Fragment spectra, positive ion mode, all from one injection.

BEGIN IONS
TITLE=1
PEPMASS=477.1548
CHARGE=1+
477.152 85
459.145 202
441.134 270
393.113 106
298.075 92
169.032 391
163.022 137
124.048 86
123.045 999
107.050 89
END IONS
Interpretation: Losses from the precursor: H2O to 459.145, 2 H2O to 441.134. Best ion formula, uncertain: C19H29N2O10S+. It comes off at 447 s.

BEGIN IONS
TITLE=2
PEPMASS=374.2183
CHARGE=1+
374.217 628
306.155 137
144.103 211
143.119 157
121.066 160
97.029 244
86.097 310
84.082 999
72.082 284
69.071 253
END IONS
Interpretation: Best ion formula, uncertain: C18H32NO7+. Another ion of the same compound would help confirm this. It comes off at 447 s.

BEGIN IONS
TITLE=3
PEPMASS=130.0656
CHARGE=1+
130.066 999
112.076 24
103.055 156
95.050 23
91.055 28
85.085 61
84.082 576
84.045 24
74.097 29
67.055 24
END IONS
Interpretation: Losses from the precursor: HCN to 103.055. Best ion formula, uncertain: C9H8N+. Possibly formed in the source. It comes off at 447 s.

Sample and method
Sample origin: Cyrtopodium glutiniferum
MS platform: Q Exactive Plus
Preparation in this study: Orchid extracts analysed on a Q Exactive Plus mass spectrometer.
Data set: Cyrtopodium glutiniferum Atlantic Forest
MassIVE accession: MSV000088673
